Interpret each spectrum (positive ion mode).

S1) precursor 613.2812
strong (>30%): 126.0220 [C2H8NO3S+] 337.2520 462.2673 463.2711 480.2784
medium (5-30%): 159.1167 [C12H15+] 180.1019 [C10H14NO2+] 181.1053 199.1484 [C15H19+] 206.0482 [C7H12NO4S+] 208.0639 [C7H14NO4S+] 209.1326 213.1640 [C16H21+] 224.0585 [C7H14NO5S+] 227.1431 [C16H19O+] 227.1828 [C14H27S+] 319.2415 320.2449 338.2554 464.2698 481.2809 498.2890 [C23H48NO6S2+ (C3HNO4 lost)] 499.2917 516.2986 [C26H46NO7S+ (H3NO3S lost)]
weak (<5%): 107.0855 [C8H11+] 145.1012 [C11H13+] 157.1030 211.1487 [C16H19+]
ID: [M+NH4]+ of C26H45NO10S2; a weak lead is 3-Sulfocholyltaurine, CC(CCC(=O)NCCS(=O)(=O)O)C1CCC2C3C(O)CC4CC(OS(=O)(=O)O)CCC4(C)C3CC(O)C12C or something close to it. Confidence 0.52. Retention time: 228 s.
Ranked candidates for C26H45NO10S2 [M+NH4]+: 3-Sulfocholyltaurine, CC(CCC(=O)NCCS(=O)(=O)O)C1CCC2C3C(O)CC4CC(OS(=O)(=O)O)CCC4(C)C3CC(O)C12C 0.28; CC(CCC(=O)NCCS(=O)(=O)O)C1CCC2C3C(OS(=O)(=O)O)CC4CC(O)CCC4(C)C3CC(O)C12C 0.14; CC(CCC(=O)NCCS(=O)(=O)O)C1CCC2C3C(O)CC4CC(O)CCC4(C)C3CC(OS(=O)(=O)O)C12C (in silico) 0.03; not listed 0.55

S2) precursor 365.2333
strong (>30%): 159.1166 [C12H15+] 285.1841 [C19H25O2+ (C2H8O3 lost)] 301.1842 303.1944 [C19H27O3+ (C2H6O2 lost)] 311.1992 [C21H27O2+ (3 H2O lost)] 329.2161 347.1900 347.2274 365.2324 [C21H33O5+ precursor]
medium (5-30%): 81.0700 [C6H9+] 95.0864 [C7H11+] 97.0648 [C6H9O+] 99.0804 [C6H11O+] 107.0854 [C8H11+] 109.1012 [C8H13+] 119.0855 [C9H11+] 121.1012 [C9H13+] 133.1012 [C10H13+] 135.1170 [C10H15+] 145.1011 [C11H13+] 147.1187 151.0774 173.1325 [C13H17+ (C8H16O5 lost)] 257.1936 273.1891 283.1733 283.2095 330.2188
ID: Ion formula C21H33O5+; adduct and structure open. A better scan would help confirm this. Confidence 0.91. Retention time: 228 s.
Ranked candidates for C21H32O5 [M+H]+: Tetrahydrocortisone, CC12CCC(O)CC1CCC1C2C(=O)CC2(C)C1CCC2(O)C(=O)CO 0.09; CC(=O)C1(O)CCC2C3C(O)C(=O)C4CC(O)CCC4(C)C3CCC21C 0.04; CC(=O)C1(O)CCC2C3C(=O)C(O)C4CC(O)CCC4(C)C3CCC21C 0.04; not listed 0.83

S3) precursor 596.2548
strong (>30%): 126.0220 [C2H8NO3S+] 209.1324 [C16H17+] 227.1430 [C16H19O+] 319.2414 [C24H31+] 337.2519 [C24H33O+] 462.2671 463.2705
medium (5-30%): 95.0855 [C7H11+] 107.0855 [C8H11+] 133.1015 [C10H13+] 135.1171 [C10H15+] 145.1032 [C8H17S+] 157.1012 [C12H13+] 159.1167 [C12H15+] 183.1168 [C14H15+] 185.1327 [C14H17+] 199.1481 [C15H19+] 208.0639 [C7H14NO4S+] 210.1365 211.1483 [C16H19+] 213.1636 [C16H21+] 223.1483 [C17H19+] 225.1636 [C17H21+] 227.1827 [C14H27S+] 320.2450 338.2559 464.2797 480.2772
ID: [M+H]+ of C26H45NO10S2; a weak lead is 3-Sulfocholyltaurine, CC(CCC(=O)NCCS(=O)(=O)O)C1CCC2C3C(O)CC4CC(OS(=O)(=O)O)CCC4(C)C3CC(O)C12C or something close to it. Class: Steroids and steroid derivatives. Confidence 0.52. Retention time: 228 s.
Ranked candidates for C26H45NO10S2 [M+H]+: 3-Sulfocholyltaurine, CC(CCC(=O)NCCS(=O)(=O)O)C1CCC2C3C(O)CC4CC(OS(=O)(=O)O)CCC4(C)C3CC(O)C12C 0.40; CC(CCC(=O)NCCS(=O)(=O)O)C1CCC2C3C(OS(=O)(=O)O)CC4CC(O)CCC4(C)C3CC(O)C12C 0.13; CC(CCC(=O)NCCS(=O)(=O)O)C1CCC2C3C(OS(=O)(=O)O)C(O)C4CC(O)CCC4(C)C3CCC12C 0.06; not listed 0.41

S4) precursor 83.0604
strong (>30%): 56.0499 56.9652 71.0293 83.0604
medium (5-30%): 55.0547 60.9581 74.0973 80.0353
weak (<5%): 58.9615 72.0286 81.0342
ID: Ion formula C4H7N2+; adduct and structure open. A better scan would help confirm this. Retention time: 229 s.

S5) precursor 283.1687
strong (>30%): 131.0857 [C10H11+ (C9H12O2 lost)] 222.1405 237.1636 [C18H21+ (CH2O2 lost)] 283.1685 [C19H23O2+ precursor]
medium (5-30%): 69.0707 [C5H9+] 81.0707 [C6H9+] 93.0699 [C7H9+ (C12H14O2 lost)] 95.0855 [C7H11+ (C12H12O2 lost)] 105.0710 [C8H9+ (C11H14O2 lost)] 107.0866 [C8H11+ (C11H12O2 lost)] 119.0869 [C9H11+ (C10H12O2 lost)] 120.0820 132.0907 143.0874 145.1013 [C11H13+ (C8H10O2 lost)] 147.1188 155.0861 [C12H11+ (C7H12O2 lost)] 157.1012 [C12H13+ (C7H10O2 lost)] 169.1032 171.0824 181.1012 [C14H13+ (C5H10O2 lost)] 183.1170 [C14H15+ (C5H8O2 lost)] 195.1200 209.1328 [C16H17+ (C3H6O2 lost)] 223.1481 [C17H19+ (C2H4O2 lost)] 238.1668 239.1791 [C18H23+ (CO2 lost)] 268.1489
ID: Likely formula C19H22O2 ([M+H]+, ion C19H23O2+). Confidence 0.70. Retention time: 230 s.

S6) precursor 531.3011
strong (>30%): 415.3207 [C24H47O3S+ (C3O5 lost)] 416.3239
medium (5-30%): 67.0545 [C5H7+] 81.0701 [C6H9+] 95.0854 [C7H11+] 105.0698 [C8H9+] 107.0854 [C8H11+] 109.1012 [C8H13+] 126.0220 145.1012 [C11H13+] 147.1169 [C11H15+] 157.1012 [C12H13+] 159.1166 [C12H15+] 253.1944 [C19H25+] 397.3101 [C24H45O2S+ (C3H2O6 lost)] 398.3138 476.2824
weak (<5%): 93.0697 [C7H9+] 119.0858 [C9H11+] 121.1017 [C9H13+] 131.0857 [C10H11+] 133.1015 [C10H13+] 171.1169 [C13H15+] 199.1484 [C15H19+] 213.1639 [C16H21+] 379.3060 477.2872
ID: Likely formula C27H46O8S ([M+H]+, ion C27H47O8S+). Class: Steroids and steroid derivatives. Confidence 0.89. Retention time: 230 s.

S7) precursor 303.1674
strong (>30%): 148.0759 [C9H10NO+ (C8H13NO2 lost)] 180.1020 [C10H14NO2+ (C7H9NO lost)]
medium (5-30%): 81.0700 [C6H9+] 95.0855 [C7H11+] 107.0491 [C7H7O+ (C10H16N2O2 lost)] 107.0867 [C8H11+ (C9H12N2O3 lost)] 109.1012 [C8H13+ (C9H10N2O3 lost)] 124.0759 [C7H10NO+ (C10H13NO2 lost)] 133.1013 [C10H13+ (C7H10N2O3 lost)] 137.0615 145.1031 147.1171 [C11H15+ (C6H8N2O3 lost)] 163.0386 [C9H7O3+ (C8H16N2 lost)] 166.0865 [C9H12NO2+ (C8H11NO lost)] 167.0341 181.1052 229.0898 239.1827 257.0806 257.1898 273.1599 [C16H21N2O2+ (CH2O lost)] 285.1851
weak (<5%): 93.0706 [C7H9+] 105.0709 [C8H9+ (C9H14N2O3 lost)] 121.1027 123.1179 [C9H15+ (C8H8N2O3 lost)] 157.1033 303.1690 [C17H23N2O3+ precursor]
ID: Likely formula C17H22N2O3 ([M+H]+, ion C17H23N2O3+). A better scan would help confirm this. Confidence 0.81. Retention time: 232 s.
Ranked candidates for C17H22N2O3 [M+H]+: CCC1=C(C)C(=O)NC1=Cc1[nH]c(C)c(CCC(=O)O)c1C 0.13; not listed 0.87

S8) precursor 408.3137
strong (>30%): 355.2630 [C24H35O2+ (2 H2O + NH3 lost)] 356.2666 373.2736 [C24H37O3+ (H2O + NH3 lost)]
medium (5-30%): 81.0699 [C6H9+] 95.0854 [C7H11+] 105.0700 [C8H9+] 107.0855 [C8H11+] 109.1013 [C8H13+] 119.0857 [C9H11+] 121.1011 [C9H13+] 133.1014 [C10H13+] 139.0504 145.1014 [C11H13+] 147.1171 [C11H15+] 159.1168 [C12H15+] 199.1513 213.1641 [C16H21+ (C8H21NO4 lost)] 241.1956 319.2416 [C24H31+ (H11NO4 lost)] 353.2461 354.2498 371.2570 372.2599 374.2767
weak (<5%): 93.0698 [C7H9+] 97.1011 [C7H13+] 245.1540 337.2527 [C24H33O+ (H9NO3 lost)]
ID: Likely formula C24H38O4 ([M+NH4]+, ion C24H42NO4+). Confidence 0.71. Retention time: 232 s.
Ranked candidates for C24H38O4 [M+NH4]+: Apocholic acid, CC(CCC(=O)O)C1CCC2=C3CCC4CC(O)CCC4(C)C3CC(O)C21C 0.27; 7alpha-hydroxy-3-oxo-5beta-cholan-24-oate, CC(CCC(=O)O)C1CCC2C3C(O)CC4CC(=O)CCC4(C)C3CCC12C 0.16; not listed 0.57

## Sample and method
Organism: Mus musculus
Acquired on: Q-Exactive
Study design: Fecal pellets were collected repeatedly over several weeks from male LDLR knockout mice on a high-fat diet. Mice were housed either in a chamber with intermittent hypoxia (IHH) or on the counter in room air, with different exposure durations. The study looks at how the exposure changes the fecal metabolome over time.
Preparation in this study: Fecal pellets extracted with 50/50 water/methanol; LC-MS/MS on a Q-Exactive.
Sample: cage: 2; material: feces; setting: In chamber; treatment: intermittent hypoxia (IHH); time: collection 15; extract: 50/50 water/methanol; genotype: LDLR knockout; latitude and longitude as deposited: 32.84 N, 117.26 W; medium: high-fat diet; dose: 8 weeks
Project: Mouse Fecal Metabolites
Tags: Mouse, Fecal, Feces
MassIVE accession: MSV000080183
